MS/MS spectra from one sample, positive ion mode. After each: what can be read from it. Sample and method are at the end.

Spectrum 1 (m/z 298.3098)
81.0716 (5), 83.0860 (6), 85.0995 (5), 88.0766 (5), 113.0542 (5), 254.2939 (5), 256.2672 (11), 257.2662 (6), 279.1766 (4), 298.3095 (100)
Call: Ion formula C19H40NO+; adduct and structure open. A better scan would help confirm this. tR 7.9 min.

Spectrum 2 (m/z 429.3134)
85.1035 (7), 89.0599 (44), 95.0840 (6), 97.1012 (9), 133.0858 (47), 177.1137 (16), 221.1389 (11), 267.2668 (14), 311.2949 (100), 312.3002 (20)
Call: Fragments with one fitting formula: 97.1012 C7H13+, 89.0599 C4H9O2+. Commonly read as 89.0599 (polyethylene glycol unit), though other structures fit. tR 7.9 min.

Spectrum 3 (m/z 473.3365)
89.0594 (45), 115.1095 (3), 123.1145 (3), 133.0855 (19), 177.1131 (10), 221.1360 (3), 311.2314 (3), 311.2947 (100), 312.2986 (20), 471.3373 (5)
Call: Ion formula probably C28H45N2O4+. A better scan would help confirm this. Confidence 0.79. tR 7.9 min.
Peaks:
- 311.2947 C20H39O2+

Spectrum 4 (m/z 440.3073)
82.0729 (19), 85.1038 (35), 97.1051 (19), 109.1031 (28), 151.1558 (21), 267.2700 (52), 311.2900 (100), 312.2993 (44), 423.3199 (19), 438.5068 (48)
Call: Not annotated. tR 7.9 min.

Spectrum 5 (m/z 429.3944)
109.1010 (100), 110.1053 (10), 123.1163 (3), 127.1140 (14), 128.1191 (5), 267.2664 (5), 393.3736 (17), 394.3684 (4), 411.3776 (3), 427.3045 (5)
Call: Ion formula probably C26H53O4+. A better scan would help confirm this. Confidence 0.81. tR 8.4 min.
Peaks:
- 393.3736 C26H49O2+
- 267.2664 C18H35O+
- 109.1010 C8H13+

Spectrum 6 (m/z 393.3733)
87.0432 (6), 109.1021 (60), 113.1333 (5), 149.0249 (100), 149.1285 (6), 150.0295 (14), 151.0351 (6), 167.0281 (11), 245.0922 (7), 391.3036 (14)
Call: Ion formula C26H49O2+; adduct and structure open. A better scan would help confirm this. Some main peaks are unassigned, so the spectrum may be mixed. tR 8.3 min.

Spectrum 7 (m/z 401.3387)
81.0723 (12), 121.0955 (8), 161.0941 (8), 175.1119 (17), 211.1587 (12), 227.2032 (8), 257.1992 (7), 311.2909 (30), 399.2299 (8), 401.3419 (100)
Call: Ion formula C27H45O2+; adduct and structure open. A better scan would help confirm this. tR 8.1 min.

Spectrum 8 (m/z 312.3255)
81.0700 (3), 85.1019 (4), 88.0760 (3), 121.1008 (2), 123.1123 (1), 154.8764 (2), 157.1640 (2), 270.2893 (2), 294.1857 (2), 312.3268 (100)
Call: Ion formula probably C20H42NO+. Confidence 0.86. tR 8.0 min.
Peaks:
- 312.3268 C20H42NO+ (precursor)
- 121.1008 C9H13+
- 88.0760 C4H10NO+
- 85.1019 C6H13+
- 81.0700 C6H9+
Possible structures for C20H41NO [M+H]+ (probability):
- 4-hexadecylmorpholine, CCCCCCCCCCCCCCCCN1CCOCC1, p=0.08
- Icosanamide, CCCCCCCCCCCCCCCCCCCC(N)=O, p=0.07
- other, p=0.85

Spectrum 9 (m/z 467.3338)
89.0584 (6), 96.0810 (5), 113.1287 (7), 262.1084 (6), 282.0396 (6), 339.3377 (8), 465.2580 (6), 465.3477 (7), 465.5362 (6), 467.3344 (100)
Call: Ion formula probably C27H47O6+. A better scan would help confirm this. tR 8.5 min.

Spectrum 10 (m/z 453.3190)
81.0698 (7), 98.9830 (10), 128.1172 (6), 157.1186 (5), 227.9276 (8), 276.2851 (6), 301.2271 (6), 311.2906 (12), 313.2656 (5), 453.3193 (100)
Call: Ion formula probably C26H45O6+. A better scan would help confirm this. tR 8.0 min.

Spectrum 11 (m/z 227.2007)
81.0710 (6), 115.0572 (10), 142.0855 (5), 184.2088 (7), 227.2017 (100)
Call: Ion formula probably C14H27O2+. tR 8.1 min.

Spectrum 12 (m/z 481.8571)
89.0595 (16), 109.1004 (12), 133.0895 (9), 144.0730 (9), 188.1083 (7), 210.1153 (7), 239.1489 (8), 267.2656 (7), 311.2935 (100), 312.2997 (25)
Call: Fragments with one fitting formula: 109.1004 C8H13+, 89.0595 C4H9O2+. Commonly read as 89.0595 (polyethylene glycol unit), though other structures fit. tR 7.9 min.

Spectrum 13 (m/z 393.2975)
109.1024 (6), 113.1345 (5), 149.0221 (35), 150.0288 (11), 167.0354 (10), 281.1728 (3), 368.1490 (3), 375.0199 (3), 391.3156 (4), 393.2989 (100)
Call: Ion formula probably C24H41O4+. A better scan would help confirm this. tR 8.3 min.

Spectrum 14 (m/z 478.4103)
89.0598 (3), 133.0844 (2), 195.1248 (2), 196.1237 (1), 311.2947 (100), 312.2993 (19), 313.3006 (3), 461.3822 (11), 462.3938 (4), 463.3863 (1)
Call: Ion formula C26H56NO6+; adduct and structure open. Some main peaks are unassigned, so the spectrum may be mixed. tR 8.1 min.

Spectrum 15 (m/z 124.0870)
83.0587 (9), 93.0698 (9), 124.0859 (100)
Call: Ion formula C6H10N3+; adduct and structure open. A better scan would help confirm this. tR 8.3 min.

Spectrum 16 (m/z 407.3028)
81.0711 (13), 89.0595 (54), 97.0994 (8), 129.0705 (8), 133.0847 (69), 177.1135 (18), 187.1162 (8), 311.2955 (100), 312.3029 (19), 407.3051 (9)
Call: Ion formula probably C21H43O7+. A better scan would help confirm this. Confidence 0.67. tR 8.0 min.
Peaks:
- 311.2955 C20H39O2+
- 129.0705 C10H9+
- 89.0595 C4H9O2+

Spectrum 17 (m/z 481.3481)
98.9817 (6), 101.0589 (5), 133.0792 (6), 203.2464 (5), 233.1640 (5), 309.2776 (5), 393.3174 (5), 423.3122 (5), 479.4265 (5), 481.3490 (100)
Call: Ion formula probably C26H50NaO6+. Another ion of the same compound would help confirm this. tR 8.4 min.

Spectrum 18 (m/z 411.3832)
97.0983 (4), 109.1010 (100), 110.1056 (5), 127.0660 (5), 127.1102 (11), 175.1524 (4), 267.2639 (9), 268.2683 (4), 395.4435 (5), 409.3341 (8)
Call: Ion C26H51O3+, likely [M+H]+ of C26H50O3; structure open. A better scan would help confirm this. Confidence 0.75. tR 8.3 min.
Peaks:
- 109.1010 C8H13+

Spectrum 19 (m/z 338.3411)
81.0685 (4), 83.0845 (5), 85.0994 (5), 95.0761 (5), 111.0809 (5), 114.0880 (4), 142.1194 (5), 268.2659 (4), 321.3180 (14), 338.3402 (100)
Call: Ion formula C22H44NO+; adduct and structure open. A better scan would help confirm this. tR 8.3 min.

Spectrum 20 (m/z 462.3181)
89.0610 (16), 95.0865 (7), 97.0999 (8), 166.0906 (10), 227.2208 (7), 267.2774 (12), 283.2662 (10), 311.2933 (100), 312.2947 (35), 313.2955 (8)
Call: Ion formula probably C27H44NO5+. A better scan would help confirm this. Confidence 0.80. tR 7.9 min.
Peaks:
- 311.2933 C20H39O2+
Possible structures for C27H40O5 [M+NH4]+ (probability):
- CC1CCC2(OC1)OC1CC3C4CCC5CC(O)CCC5(C)C4C(=O)C(=O)C3(C)C1C2C, p=0.10
- CC1COC2(OC3CC4C5CCC6CC(O)CCC6(C)C5CC(=O)C4(C)C3C2C)C(=O)C1, p=0.07
- Nummularogenin, CC1CCC2(OC1)OC1CC3C4CCC5CC(O)C(=O)CC5(C)C4CC(=O)C3(C)C1C2C, p=0.06
- other, p=0.77

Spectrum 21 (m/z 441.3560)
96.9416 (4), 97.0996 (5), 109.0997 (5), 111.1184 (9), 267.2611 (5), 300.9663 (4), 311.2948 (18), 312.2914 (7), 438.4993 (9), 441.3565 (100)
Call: Ion formula probably C26H49O5+. A better scan would help confirm this. tR 7.9 min.

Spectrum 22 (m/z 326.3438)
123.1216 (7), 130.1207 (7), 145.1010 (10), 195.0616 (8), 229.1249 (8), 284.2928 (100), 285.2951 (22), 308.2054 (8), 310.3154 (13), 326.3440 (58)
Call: Ion formula C21H44NO+; adduct and structure open. A better scan would help confirm this. Confidence 0.91. tR 8.4 min.
Peaks:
- 326.3440 C21H44NO+ (precursor)
- 284.2928 C18H38NO+
Possible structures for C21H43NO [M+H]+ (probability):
- N-propan-2-yloctadecanamide, CCCCCCCCCCCCCCCCCC(=O)NC(C)C, p=0.10
- 16-methyl-N-propan-2-ylheptadecanamide, CC(C)CCCCCCCCCCCCCCC(=O)NC(C)C, p=0.05
- other, p=0.85

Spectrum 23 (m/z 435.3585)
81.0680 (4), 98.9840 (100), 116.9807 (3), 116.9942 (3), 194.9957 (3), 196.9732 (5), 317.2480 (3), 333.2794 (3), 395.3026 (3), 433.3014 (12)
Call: [M+H]+ of C24H51O4P; best candidate, uncertain: Tris(2-ethylhexyl)phosphate, CCCCC(CC)COP(=O)(OCC(CC)CCCC)OCC(CC)CCCC. Class: Organic phosphoric acids and derivatives. A better scan would help confirm this. Confidence 0.53. tR 8.3 min.
Peaks:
- 98.9840 H4O4P+
Possible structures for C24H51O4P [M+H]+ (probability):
- Tris(2-ethylhexyl)phosphate, CCCCC(CC)COP(=O)(OCC(CC)CCCC)OCC(CC)CCCC, p=0.53
- didodecyl hydrogen phosphate, CCCCCCCCCCCCOP(=O)(O)OCCCCCCCCCCCC, p=0.06
- other, p=0.41

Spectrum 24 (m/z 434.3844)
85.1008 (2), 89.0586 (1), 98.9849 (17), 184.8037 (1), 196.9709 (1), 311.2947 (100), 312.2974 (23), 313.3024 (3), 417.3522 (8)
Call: Ion formula C24H52NO5+; adduct and structure open. Some main peaks are unassigned, so the spectrum may be mixed. tR 8.2 min.

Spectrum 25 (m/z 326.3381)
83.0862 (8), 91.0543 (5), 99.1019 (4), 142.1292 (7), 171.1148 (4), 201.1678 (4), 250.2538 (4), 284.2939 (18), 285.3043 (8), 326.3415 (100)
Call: Fragments with one fitting formula: 91.0543 C7H7+, 83.0862 C6H11+. Commonly read as 91.0543 (benzyl or tropylium), though other structures fit. tR 8.4 min.

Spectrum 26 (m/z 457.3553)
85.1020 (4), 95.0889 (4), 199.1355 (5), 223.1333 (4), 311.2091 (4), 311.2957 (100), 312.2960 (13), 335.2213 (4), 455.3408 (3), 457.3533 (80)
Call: Ion formula probably C26H49O6+. A better scan would help confirm this. Confidence 0.82. tR 8.0 min.
Peaks:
- 457.3533 C26H49O6+ (precursor)
- 311.2957 C20H39O2+

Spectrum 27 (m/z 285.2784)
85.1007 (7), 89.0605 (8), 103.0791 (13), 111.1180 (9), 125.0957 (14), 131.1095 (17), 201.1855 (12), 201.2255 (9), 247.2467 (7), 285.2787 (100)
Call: Ion C18H37O2+, likely [M+H]+ of C18H36O2; structure open. tR 8.1 min.

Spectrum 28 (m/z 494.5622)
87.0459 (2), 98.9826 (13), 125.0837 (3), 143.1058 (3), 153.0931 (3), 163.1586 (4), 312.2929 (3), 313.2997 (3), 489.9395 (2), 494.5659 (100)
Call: Ion formula probably C34H72N+. A better scan would help confirm this. tR 8.5 min.

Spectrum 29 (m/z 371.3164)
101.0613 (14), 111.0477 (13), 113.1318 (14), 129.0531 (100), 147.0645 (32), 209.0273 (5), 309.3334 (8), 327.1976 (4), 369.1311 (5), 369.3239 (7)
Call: Ion formula C22H43O4+; adduct and structure open. A better scan would help confirm this. Some main peaks are unassigned, so the spectrum may be mixed. tR 8.3 min.

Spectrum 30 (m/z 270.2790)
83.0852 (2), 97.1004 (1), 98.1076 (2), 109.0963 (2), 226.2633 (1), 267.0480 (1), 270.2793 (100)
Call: Ion formula C17H36NO+; adduct and structure open. A better scan would help confirm this. tR 8.1 min.

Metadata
Organism or sample type: Homo sapiens
Instrument: maXis
Study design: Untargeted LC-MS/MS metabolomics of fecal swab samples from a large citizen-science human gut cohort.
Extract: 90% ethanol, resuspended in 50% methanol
Material: feces
Clinical group: healthy
Title: AmericanGut3K dataset
